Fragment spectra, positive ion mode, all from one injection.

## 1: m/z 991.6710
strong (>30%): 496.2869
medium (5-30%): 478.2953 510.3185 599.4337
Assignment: Ion formula C48H101N2O14P2+; adduct and structure open. This scan alone may not settle the call. Retention 461 s.
Peak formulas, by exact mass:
- 510.3185 C24H49NO8P+
- 478.2953 C30H40NO4+

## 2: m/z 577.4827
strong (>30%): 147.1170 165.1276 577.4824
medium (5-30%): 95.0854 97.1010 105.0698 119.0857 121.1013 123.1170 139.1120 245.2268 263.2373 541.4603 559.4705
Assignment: Ion formula probably C36H65O5+. This scan alone may not settle the call. Retention 430 s.
Peak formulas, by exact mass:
- 577.4824 C36H65O5+ precursor
- 559.4705 C36H63O4+
- 541.4603 C36H61O3+
- 263.2373 C18H31O+
- 245.2268 C18H29+
- 165.1276 C11H17O+
- 147.1170 C11H15+
- 139.1120 C9H15O+
- 123.1170 C9H15+
- 121.1013 C9H13+
- 119.0857 C9H11+
- 105.0698 C8H9+
- 97.1010 C7H13+
- 95.0854 C7H11+

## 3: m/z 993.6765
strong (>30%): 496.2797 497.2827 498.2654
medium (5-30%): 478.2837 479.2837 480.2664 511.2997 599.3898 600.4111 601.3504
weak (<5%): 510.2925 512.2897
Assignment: Ion formula probably C48H101N2O14P2+. What was isolated is the M+2 isotope of that ion. Retention 454 s.

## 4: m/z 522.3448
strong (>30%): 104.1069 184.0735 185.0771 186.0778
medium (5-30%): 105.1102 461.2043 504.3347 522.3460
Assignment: Precursor loses H2O to 504.3347. By mass alone: 104.1069 C5H14NO+. No formula scored well. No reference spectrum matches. Retention 420 s.

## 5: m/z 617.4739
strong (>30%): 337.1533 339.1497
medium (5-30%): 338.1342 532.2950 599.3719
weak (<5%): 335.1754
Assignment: Ion formula probably C36H66NaO6+. This scan alone may not settle the call. Retention 500 s.

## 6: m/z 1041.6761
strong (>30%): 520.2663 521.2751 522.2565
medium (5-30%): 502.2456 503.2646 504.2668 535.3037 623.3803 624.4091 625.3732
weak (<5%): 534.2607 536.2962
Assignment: Ion formula probably C52H101N2O14P2+. What was isolated is the M+2 isotope of that ion. Retention 414 s.

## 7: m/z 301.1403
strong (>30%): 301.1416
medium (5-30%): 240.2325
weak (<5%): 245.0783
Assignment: Ion formula probably C16H22NaO4+. This scan alone may not settle the call. Retention 417 s.

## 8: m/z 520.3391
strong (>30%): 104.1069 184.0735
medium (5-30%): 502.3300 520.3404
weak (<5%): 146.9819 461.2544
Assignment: Likely formula C26H50NO7P ([M+H]+, ion C26H51NO7P+). Likely class: Glycerophospholipids. Retention 441 s.
Peak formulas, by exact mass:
- 520.3404 C26H51NO7P+ precursor
- 502.3300 C26H49NO6P+
- 184.0735 C5H15NO4P+
- 104.1069 C5H14NO+

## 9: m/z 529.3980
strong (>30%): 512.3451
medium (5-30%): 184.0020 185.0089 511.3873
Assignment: Ion formula probably C32H53N2O4+. This scan alone may not settle the call. Some main peaks are unassigned, so the spectrum may be mixed. Retention 471 s.

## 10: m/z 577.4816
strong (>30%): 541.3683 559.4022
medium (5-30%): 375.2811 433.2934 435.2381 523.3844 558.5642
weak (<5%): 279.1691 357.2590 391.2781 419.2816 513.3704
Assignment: Ion formula C36H65O5+; adduct and structure open. This scan alone may not settle the call. Some main peaks are unassigned, so the spectrum may be mixed. Retention 490 s.

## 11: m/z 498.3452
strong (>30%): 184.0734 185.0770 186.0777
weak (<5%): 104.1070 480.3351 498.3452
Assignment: Ion formula probably C24H51NO7P+. What was isolated is the M+2 isotope of that ion. Retention 438 s.

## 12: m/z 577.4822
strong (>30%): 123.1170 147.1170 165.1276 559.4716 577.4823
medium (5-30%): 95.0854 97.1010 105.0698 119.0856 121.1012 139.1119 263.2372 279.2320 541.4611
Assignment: Ion formula probably C36H65O5+. This scan alone may not settle the call. Retention 444 s.
Peak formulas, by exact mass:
- 577.4823 C36H65O5+ precursor
- 559.4716 C36H63O4+
- 541.4611 C36H61O3+
- 279.2320 C18H31O2+
- 263.2372 C18H31O+
- 165.1276 C11H17O+
- 147.1170 C11H15+
- 139.1119 C9H15O+
- 123.1170 C9H15+
- 121.1012 C9H13+
- 119.0856 C9H11+
- 105.0698 C8H9+
- 97.1010 C7H13+
- 95.0854 C7H11+

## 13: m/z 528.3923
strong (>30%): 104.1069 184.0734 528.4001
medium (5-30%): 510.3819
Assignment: Precursor loses H2O to 510.3819. By mass alone: 104.1069 C5H14NO+. No formula scored well. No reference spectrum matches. Retention 464 s.

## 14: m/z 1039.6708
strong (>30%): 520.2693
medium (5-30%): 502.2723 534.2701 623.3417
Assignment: Ion formula probably C52H101N2O14P2+. This scan alone may not settle the call. Some main peaks are unassigned, so the spectrum may be mixed. Retention 412 s.

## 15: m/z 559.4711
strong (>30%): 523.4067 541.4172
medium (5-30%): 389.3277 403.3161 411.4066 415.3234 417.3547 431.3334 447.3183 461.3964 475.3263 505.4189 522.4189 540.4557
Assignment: Ion formula C36H63O4+; adduct and structure open. This scan alone may not settle the call. Some main peaks are unassigned, so the spectrum may be mixed. Retention 507 s.

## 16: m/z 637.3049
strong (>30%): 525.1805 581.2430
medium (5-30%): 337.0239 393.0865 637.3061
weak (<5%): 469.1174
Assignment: Ion formula probably C33H51O8P2+. This ion alone may not settle the call. Retention 482 s.
Peak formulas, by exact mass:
- 637.3061 C33H51O8P2+ precursor
- 581.2430 C29H43O8P2+
- 525.1805 C25H35O8P2+
- 469.1174 C21H27O8P2+
- 393.0865 C15H23O8P2+
- 337.0239 C11H15O8P2+

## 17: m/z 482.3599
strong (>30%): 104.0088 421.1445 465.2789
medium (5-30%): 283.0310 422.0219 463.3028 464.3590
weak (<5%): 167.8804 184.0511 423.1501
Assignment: Ion formula C24H53NO6P+; adduct and structure open. This scan alone may not settle the call. Some main peaks are unassigned, so the spectrum may be mixed. Retention 505 s.

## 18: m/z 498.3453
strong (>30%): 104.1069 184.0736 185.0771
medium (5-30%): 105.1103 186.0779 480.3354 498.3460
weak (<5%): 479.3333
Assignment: Ion formula C24H51NO7P+; adduct and structure open. Likely class: Glycerophospholipids. What was isolated is the M+2 isotope of that ion. Retention 451 s.

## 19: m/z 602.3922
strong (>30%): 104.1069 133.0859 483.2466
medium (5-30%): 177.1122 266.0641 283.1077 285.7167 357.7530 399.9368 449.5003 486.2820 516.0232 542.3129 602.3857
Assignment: By mass alone: 133.0859 C6H13O3+, 104.1069 C5H14NO+. No formula scored well. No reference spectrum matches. Retention 408 s.

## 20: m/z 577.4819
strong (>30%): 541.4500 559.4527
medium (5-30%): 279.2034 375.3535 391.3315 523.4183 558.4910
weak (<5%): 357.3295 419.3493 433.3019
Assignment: Ion formula C36H65O5+; adduct and structure open. This scan alone may not settle the call. Some main peaks are unassigned, so the spectrum may be mixed. Retention 510 s.

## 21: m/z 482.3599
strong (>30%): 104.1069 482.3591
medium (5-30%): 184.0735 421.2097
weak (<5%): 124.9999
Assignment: Likely the lipid LPC O-16:0 (C24H52NO6P, [M+H]+). Retention 505 s.
Peak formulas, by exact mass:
- 482.3591 C24H53NO6P+ precursor
- 184.0735 C5H15NO4P+
- 124.9999 C2H6O4P+
- 104.1069 C5H14NO+

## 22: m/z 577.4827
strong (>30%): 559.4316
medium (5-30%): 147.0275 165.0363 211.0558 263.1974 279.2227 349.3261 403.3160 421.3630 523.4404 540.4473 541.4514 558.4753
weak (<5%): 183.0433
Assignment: Ion formula probably C36H65O5+. This scan alone may not settle the call. Some main peaks are unassigned, so the spectrum may be mixed. Retention 430 s.

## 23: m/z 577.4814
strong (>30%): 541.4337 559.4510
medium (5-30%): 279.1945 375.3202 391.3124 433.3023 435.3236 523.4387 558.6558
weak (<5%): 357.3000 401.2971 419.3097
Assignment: Ion formula C36H65O5+; adduct and structure open. This scan alone may not settle the call. Some main peaks are unassigned, so the spectrum may be mixed. Retention 499 s.

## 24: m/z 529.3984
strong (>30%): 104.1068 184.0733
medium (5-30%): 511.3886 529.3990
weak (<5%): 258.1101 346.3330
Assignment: Precursor loses H2O to 511.3886. By mass alone: 104.1068 C5H14NO+. No formula scored well. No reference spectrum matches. Retention 473 s.

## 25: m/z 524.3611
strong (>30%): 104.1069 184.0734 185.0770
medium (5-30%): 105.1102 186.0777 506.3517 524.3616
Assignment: Ion formula C26H53NO7P+; adduct and structure open. Likely class: Glycerophospholipids. What was isolated is the M+2 isotope of that ion. Retention 467 s.

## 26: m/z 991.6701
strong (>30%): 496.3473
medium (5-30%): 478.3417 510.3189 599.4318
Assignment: Ion formula C48H101N2O14P2+; adduct and structure open. This scan alone may not settle the call. Retention 452 s.
Peak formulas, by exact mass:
- 599.4318 C29H65N2O6P2+
- 510.3189 C24H49NO8P+

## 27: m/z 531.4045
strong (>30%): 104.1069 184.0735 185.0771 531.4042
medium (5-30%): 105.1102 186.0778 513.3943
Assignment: Precursor loses H2O to 513.3943. By mass alone: 104.1069 C5H14NO+. No formula scored well. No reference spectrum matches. Retention 464 s.

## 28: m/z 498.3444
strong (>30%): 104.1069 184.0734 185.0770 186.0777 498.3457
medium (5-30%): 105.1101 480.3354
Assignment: Precursor loses H2O to 480.3354. By mass alone: 104.1069 C5H14NO+. No formula scored well. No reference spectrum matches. Retention 459 s.

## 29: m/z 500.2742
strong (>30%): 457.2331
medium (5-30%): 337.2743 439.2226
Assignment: Tentatively the lipid LPE 18:2 (C23H44NO7P, [M+Na]+). Retention 423 s.
Peak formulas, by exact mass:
- 457.2331 C21H39NaO7P+
- 439.2226 C21H37NaO6P+
- 337.2743 C21H37O3+

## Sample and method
Sample origin: Homo sapiens
Mass spectrometer: LTQ Velos ETD
This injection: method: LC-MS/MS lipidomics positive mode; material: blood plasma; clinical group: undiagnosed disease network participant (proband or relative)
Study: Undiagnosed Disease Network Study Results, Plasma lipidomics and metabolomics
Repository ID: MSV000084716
